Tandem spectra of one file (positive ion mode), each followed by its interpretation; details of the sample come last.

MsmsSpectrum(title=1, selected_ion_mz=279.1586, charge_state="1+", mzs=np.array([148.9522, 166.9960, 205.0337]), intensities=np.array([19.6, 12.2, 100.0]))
Best ion formula, uncertain: C16H23O4+. Much of the strong signal is not assigned to this ion. Observed at 11.9 min.

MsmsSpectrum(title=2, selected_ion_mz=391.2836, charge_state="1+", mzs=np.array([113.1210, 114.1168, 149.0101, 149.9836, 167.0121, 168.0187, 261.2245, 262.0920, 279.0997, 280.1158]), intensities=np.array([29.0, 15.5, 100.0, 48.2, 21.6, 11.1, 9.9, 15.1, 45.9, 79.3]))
Best ion formula, uncertain: C24H39O4+. A better scan would help confirm this. Much of the strong signal is not assigned to this ion. Observed at 11.4 min.

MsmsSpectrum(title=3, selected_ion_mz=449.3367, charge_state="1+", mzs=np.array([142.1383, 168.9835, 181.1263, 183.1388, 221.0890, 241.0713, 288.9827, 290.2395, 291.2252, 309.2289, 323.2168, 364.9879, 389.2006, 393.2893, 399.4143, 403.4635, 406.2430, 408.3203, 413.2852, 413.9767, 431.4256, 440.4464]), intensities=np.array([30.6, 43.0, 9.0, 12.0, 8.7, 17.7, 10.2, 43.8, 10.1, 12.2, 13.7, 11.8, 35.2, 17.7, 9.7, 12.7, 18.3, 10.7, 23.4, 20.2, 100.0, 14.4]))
Best ion formula, uncertain: C26H45N2O4+. A better scan would help confirm this. Much of the strong signal is not assigned to this ion. Observed at 11.4 min.

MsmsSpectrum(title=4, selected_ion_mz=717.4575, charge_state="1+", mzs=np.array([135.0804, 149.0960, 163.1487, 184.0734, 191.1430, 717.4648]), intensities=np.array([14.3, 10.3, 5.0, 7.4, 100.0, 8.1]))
[M+NH4]+ of C42H57N3O6, probably Antioxidant TH-1790, Cc1cc(C(C)(C)C)c(O)c(C)c1Cn1c(=O)n(Cc2c(C)cc(C(C)(C)C)c(O)c2C)c(=O)n(Cc2c(C)cc(C(C)(C)C)c(O)c2C)c1=O. (p = 0.82). Observed at 10.7 min.
Fragment ions: m/z 135.0804 C9H11O+; m/z 149.0960 C10H13O+; m/z 163.1487 C12H19+; m/z 191.1430 C13H19O+ from *Cc1c(C)cc(C(C)(C)C)c(O)c1C; m/z 717.4648 C42H61N4O6+ (precursor)
Chance of each structure for C42H57N3O6 [M+NH4]+: 82% Antioxidant TH-1790, Cc1cc(C(C)(C)C)c(O)c(C)c1Cn1c(=O)n(Cc2c(C)cc(C(C)(C)C)c(O)c2C)c(=O)n(Cc2c(C)cc(C(C)(C)C)c(O)c2C)c1=O; 18% not listed

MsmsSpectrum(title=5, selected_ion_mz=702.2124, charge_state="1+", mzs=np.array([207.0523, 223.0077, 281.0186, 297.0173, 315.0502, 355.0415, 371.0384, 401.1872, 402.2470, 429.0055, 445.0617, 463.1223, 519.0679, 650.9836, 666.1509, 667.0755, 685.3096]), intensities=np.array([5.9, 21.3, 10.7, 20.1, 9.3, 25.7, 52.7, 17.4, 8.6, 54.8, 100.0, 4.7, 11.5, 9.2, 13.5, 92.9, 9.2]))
Reads as siloxane background ion. A better scan would help confirm this. (p = 0.93). Observed at 11.9 min.

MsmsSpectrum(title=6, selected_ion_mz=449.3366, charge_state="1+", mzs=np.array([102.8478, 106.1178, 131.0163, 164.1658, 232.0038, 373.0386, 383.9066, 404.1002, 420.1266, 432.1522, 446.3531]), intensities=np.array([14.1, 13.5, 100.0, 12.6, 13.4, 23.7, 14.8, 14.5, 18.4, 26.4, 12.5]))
Best ion formula, uncertain: C26H45N2O4+. A better scan would help confirm this. Observed at 11.1 min.

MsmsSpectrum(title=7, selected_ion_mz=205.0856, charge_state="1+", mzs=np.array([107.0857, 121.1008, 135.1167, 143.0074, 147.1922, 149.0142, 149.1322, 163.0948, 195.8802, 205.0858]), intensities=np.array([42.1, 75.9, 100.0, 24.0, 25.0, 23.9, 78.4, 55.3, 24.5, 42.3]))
Ion formula C12H13O3+; adduct and structure open. A better scan would help confirm this. Observed at 12.0 min.

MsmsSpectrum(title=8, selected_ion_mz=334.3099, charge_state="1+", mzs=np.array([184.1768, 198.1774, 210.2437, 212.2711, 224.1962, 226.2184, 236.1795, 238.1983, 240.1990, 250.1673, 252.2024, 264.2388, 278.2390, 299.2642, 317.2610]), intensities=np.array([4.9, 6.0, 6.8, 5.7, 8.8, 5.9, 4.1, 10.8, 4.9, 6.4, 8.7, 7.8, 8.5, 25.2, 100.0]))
Ion formula C22H40NO+; adduct and structure open. A better scan would help confirm this. Much of the strong signal is not assigned to this ion. Observed at 10.8 min.

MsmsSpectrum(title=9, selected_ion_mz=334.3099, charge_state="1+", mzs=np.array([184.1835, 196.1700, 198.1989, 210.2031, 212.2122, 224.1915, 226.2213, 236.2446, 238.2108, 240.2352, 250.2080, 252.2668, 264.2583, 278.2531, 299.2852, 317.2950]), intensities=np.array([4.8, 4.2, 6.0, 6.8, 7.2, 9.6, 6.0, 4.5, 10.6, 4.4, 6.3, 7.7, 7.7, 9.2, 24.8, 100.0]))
Best ion formula, uncertain: C22H40NO+. A better scan would help confirm this. Much of the strong signal is not assigned to this ion. Observed at 10.5 min.

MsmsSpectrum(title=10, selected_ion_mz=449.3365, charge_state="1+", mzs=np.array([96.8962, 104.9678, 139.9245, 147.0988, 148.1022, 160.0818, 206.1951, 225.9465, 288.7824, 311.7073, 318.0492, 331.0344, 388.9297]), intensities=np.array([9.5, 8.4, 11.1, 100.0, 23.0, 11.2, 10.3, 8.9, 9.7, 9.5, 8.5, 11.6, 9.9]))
Best ion formula, uncertain: C26H45N2O4+. A better scan would help confirm this. Much of the strong signal is not assigned to this ion. Observed at 11.7 min.

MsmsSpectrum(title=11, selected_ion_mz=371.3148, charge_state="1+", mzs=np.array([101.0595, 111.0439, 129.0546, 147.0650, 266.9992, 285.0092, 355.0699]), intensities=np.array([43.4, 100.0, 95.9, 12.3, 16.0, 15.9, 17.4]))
[M+H]+ of C22H42O4, probably Di(2-ethylhexyl) adipate, CCCCC(CC)COC(=O)CCCCC(=O)OCC(CC)CCCC. Likely class: Fatty Acyls. (p = 0.75). Observed at 11.9 min.
Fragment ions: m/z 101.0595 C5H9O2+; m/z 111.0439 C6H7O2+; m/z 129.0546 C6H9O3+; m/z 147.0650 C6H11O4+
Chance of each structure for C22H42O4 [M+H]+: 75% Di(2-ethylhexyl) adipate, CCCCC(CC)COC(=O)CCCCC(=O)OCC(CC)CCCC; 7% Dioctyl adipate, CCCCCCCCOC(=O)CCCCC(=O)OCCCCCCCC; 18% not listed

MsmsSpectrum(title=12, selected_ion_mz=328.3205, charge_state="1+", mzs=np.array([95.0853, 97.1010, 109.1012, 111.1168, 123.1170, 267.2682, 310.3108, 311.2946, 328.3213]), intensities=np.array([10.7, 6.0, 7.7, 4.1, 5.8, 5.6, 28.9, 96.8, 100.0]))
[M+H]+ of C20H41NO2; probably NAE 18:0, CCCCCCCCCCCCCCCCCC(=O)NCCO or a near isomer. Likely class: Organonitrogen compounds. (p = 0.70). Observed at 10.8 min.
Fragment ions: m/z 95.0853 C7H11+; m/z 97.1010 C7H13+; m/z 109.1012 C8H13+; m/z 111.1168 C8H15+; m/z 123.1170 C9H15+; m/z 267.2682 C18H35O+; m/z 310.3108 C20H40NO+; m/z 311.2946 C20H39O2+; m/z 328.3213 C20H42NO2+ (precursor)
Chance of each structure for C20H41NO2 [M+H]+: 70% NAE 18:0, CCCCCCCCCCCCCCCCCC(=O)NCCO; 30% not listed

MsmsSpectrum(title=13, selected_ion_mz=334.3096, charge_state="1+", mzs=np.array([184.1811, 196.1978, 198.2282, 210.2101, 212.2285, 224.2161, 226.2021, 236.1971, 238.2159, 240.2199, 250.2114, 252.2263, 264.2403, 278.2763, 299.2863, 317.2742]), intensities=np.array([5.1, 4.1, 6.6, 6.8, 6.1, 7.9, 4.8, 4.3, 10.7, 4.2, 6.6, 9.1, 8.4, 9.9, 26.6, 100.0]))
Best ion formula, uncertain: C22H40NO+. Observed at 10.9 min.

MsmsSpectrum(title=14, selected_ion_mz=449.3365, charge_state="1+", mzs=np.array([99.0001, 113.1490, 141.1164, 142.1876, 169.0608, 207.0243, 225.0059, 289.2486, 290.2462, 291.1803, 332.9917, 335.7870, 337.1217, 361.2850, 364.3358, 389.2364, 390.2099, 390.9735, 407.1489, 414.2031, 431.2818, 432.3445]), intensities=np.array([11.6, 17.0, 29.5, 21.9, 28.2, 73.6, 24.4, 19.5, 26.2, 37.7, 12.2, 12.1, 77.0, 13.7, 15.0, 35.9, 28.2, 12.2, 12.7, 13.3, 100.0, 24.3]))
Best ion formula, uncertain: C26H45N2O4+. A better scan would help confirm this. Much of the strong signal is not assigned to this ion. Observed at 11.6 min.

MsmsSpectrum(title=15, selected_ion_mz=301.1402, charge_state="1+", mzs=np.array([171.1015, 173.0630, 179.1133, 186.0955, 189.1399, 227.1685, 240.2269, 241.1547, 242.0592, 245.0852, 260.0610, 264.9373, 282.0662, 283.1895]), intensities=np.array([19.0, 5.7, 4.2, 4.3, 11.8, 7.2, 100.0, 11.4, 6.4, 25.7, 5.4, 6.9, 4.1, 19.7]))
Ion formula C16H22NaO4+; adduct and structure open. A better scan would help confirm this. Observed at 11.8 min.

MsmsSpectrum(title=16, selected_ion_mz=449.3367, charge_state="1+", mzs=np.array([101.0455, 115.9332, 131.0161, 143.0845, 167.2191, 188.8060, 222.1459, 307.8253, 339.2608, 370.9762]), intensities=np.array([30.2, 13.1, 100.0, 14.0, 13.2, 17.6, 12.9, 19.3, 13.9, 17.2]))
Best ion formula, uncertain: C26H45N2O4+. A better scan would help confirm this. Much of the strong signal is not assigned to this ion. Observed at 11.3 min.

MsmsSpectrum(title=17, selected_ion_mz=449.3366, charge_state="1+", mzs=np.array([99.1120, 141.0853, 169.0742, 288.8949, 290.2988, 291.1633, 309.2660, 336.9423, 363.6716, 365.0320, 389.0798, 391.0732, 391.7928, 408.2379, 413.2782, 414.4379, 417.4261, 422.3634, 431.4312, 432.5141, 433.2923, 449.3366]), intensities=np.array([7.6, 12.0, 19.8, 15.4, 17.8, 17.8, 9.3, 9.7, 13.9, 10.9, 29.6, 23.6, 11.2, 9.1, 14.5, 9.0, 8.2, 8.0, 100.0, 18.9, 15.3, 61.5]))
Best ion formula, uncertain: C26H45N2O4+. A better scan would help confirm this. Much of the strong signal is not assigned to this ion. Observed at 11.9 min.

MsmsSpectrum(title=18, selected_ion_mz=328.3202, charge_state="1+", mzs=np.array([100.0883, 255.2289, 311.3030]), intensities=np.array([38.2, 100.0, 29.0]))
Ion formula C20H42NO2+; adduct and structure open. A better scan would help confirm this. Much of the strong signal is not assigned to this ion. Observed at 10.9 min.

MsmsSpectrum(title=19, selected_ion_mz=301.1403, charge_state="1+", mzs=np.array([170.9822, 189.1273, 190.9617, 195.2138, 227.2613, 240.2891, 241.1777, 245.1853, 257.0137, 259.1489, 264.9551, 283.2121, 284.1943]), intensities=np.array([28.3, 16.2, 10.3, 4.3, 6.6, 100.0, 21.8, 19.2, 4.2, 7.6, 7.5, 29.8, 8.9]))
Ion formula C16H22NaO4+; adduct and structure open. Another ion of the same compound would help confirm this. Observed at 11.7 min.

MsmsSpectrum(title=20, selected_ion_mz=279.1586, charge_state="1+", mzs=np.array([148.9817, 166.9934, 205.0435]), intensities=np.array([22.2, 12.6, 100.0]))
Best ion formula, uncertain: C16H23O4+. Much of the strong signal is not assigned to this ion. Observed at 11.6 min.

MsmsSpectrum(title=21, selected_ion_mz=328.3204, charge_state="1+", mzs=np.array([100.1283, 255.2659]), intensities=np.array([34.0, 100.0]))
Ion formula C20H42NO2+; adduct and structure open. Observed at 11.1 min.

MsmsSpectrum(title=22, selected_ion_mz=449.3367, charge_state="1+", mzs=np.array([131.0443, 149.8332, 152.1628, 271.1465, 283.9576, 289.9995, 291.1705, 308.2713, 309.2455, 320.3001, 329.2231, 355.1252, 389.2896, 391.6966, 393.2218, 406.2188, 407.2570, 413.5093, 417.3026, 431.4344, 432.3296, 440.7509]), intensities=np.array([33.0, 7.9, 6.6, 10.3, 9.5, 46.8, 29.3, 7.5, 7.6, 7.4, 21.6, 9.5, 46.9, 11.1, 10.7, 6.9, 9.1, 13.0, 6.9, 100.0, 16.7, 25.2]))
Best ion formula, uncertain: C26H45N2O4+. A better scan would help confirm this. Much of the strong signal is not assigned to this ion. Observed at 11.3 min.

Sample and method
Mass spectrometer: LTQ Velos ETD
Preparation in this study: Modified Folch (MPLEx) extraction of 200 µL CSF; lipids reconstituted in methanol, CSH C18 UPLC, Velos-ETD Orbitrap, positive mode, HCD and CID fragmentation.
Method: lipidomics LC-MS/MS positive mode
Run type: pooled QC
Data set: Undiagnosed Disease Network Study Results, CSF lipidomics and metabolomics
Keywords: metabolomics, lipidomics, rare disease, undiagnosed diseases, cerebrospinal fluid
